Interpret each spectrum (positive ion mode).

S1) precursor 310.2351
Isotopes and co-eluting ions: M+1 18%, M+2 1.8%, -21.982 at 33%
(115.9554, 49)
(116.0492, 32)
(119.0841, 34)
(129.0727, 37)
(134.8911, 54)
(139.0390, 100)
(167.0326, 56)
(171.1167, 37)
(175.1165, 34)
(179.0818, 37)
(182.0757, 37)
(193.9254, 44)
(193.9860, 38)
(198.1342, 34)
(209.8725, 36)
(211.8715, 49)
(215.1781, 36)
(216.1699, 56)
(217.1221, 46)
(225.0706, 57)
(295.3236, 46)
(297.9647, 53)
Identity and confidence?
No confident match or formula. Retention 8.3 min. Collision energy 15.

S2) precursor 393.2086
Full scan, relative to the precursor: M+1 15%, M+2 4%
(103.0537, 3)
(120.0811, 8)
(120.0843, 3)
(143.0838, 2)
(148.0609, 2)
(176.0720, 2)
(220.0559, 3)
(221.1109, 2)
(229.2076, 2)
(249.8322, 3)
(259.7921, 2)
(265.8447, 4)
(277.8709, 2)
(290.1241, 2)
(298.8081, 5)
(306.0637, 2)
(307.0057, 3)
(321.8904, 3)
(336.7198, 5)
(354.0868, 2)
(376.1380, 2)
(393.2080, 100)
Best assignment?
No annotation. Retention 2.4 min. Collision energy 15.

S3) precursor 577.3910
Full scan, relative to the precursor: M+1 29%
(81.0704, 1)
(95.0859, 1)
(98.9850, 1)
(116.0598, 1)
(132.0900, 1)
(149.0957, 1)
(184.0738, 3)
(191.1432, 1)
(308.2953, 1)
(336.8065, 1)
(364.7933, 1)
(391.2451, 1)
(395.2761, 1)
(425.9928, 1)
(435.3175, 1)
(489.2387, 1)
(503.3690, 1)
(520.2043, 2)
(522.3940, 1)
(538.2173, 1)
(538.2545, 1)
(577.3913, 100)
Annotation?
No annotation. Retention 8.9 min. Collision energy 15.

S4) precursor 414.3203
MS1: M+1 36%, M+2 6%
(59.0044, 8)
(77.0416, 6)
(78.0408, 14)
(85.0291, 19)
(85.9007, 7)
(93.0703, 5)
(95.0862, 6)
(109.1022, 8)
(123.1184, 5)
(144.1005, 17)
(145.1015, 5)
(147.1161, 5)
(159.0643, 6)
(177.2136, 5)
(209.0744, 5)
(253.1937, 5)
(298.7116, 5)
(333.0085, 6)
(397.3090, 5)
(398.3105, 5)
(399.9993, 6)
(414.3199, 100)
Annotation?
Best ion formula, uncertain: C23H44NO5+. Retention 7.7 min. Collision energy 15.

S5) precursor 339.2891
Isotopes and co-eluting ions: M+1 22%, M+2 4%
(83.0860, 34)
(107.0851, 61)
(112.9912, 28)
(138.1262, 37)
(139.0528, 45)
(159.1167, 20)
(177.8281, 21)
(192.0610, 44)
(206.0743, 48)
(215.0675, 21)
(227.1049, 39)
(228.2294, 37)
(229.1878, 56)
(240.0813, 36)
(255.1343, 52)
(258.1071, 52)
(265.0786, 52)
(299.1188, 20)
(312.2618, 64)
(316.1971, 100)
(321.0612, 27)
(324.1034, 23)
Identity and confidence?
Unassigned. Retention 10.0 min. Collision energy 15.

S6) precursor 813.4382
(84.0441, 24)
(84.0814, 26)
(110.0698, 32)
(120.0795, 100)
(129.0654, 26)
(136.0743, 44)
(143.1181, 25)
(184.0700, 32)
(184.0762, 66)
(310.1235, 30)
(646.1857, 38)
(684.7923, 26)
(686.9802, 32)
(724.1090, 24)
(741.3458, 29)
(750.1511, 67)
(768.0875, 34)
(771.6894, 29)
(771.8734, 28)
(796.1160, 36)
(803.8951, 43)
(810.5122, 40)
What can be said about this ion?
Unknown. The spectrum may be mixed. Retention 6.3 min. Collision energy 15.

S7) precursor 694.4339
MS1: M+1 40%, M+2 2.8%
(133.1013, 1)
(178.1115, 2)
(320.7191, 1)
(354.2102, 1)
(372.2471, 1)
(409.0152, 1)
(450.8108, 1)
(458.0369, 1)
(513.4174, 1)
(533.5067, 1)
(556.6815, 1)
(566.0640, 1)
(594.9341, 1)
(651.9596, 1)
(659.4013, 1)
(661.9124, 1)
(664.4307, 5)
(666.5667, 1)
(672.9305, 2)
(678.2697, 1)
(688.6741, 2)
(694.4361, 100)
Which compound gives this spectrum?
Losses from the precursor: H2O + NH3 to 659.4013. Retention 11.3 min. Collision energy 15.

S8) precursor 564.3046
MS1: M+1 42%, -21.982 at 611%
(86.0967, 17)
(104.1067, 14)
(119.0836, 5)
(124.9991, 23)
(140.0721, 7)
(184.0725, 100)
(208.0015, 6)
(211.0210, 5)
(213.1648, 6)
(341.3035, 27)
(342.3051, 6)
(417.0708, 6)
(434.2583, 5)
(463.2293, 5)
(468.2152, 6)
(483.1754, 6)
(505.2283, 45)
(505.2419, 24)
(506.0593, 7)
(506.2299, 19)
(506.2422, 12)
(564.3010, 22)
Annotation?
Best ion formula, uncertain: C28H48NNaO7P+. Retention 8.3 min. Collision energy 15.
Peak assignments: 86.0967 C5H12N+; 104.1067 C5H14NO+; 184.0725 C9H12O4+•; 213.1648 C16H21+; 506.2422 C25H40NaO7P+•; 564.3010 precursor

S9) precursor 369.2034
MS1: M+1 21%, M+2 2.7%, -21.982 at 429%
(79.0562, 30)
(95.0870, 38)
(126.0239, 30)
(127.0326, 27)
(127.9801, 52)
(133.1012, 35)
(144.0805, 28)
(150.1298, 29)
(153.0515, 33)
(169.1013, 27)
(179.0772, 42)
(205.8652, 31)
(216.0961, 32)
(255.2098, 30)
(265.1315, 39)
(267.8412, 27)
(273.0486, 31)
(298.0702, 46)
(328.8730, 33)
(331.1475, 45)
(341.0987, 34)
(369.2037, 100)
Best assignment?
The ion is C21H30NaO4+. Another ion of the same compound would help confirm this. Much of the strong signal is not assigned to this ion. Retention 6.5 min. Collision energy 15.

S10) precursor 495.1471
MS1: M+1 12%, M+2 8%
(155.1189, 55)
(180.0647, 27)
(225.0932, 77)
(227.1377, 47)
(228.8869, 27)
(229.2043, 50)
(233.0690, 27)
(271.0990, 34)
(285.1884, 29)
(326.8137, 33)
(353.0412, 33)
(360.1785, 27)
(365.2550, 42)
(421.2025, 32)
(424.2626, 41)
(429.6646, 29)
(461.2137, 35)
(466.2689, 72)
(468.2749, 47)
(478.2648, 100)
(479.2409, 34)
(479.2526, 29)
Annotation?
Not annotated. Retention 2.4 min. Collision energy 15.

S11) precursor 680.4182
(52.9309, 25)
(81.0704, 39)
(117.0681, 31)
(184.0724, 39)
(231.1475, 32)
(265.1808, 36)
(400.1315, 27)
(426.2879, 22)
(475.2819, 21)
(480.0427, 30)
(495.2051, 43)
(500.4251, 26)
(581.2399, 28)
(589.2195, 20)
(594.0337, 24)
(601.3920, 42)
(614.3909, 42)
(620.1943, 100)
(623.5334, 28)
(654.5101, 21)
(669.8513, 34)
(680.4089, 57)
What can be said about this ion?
No annotation. The spectrum may be mixed. Retention 10.5 min. Collision energy 15.

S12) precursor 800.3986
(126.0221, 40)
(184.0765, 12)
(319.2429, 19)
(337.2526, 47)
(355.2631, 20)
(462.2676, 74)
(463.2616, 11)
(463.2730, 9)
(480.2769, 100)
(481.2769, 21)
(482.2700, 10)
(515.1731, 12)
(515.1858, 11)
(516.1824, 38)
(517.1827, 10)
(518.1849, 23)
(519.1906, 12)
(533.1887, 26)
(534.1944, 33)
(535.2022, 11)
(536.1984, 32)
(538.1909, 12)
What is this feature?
No annotation. The spectrum may be mixed. Retention 6.6 min. Collision energy 15.

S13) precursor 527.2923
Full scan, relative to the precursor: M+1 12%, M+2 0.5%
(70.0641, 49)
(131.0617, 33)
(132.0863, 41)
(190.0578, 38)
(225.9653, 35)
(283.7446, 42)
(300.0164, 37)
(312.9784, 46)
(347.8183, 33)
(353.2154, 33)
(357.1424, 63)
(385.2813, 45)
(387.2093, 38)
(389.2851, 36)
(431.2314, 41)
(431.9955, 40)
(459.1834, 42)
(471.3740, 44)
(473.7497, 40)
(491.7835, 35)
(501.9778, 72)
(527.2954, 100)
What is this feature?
Unassigned. Retention 2.8 min. Collision energy 15.

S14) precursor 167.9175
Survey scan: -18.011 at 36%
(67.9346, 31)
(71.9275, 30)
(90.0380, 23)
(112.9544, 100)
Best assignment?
Likely inorganic or metal-containing ion. A better scan would help confirm this. Retention 15.0 min. Collision energy 15.

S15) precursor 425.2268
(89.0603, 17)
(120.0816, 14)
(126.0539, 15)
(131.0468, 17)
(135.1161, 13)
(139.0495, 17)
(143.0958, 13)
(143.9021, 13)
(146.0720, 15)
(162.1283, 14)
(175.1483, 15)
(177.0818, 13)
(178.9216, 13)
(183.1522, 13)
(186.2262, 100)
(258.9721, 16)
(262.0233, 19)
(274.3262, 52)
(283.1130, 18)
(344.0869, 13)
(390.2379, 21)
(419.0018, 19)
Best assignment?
No annotation. The spectrum may be mixed. Retention 6.4 min. Collision energy 15.

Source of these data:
MS platform: Waters SYNAPT G2-S
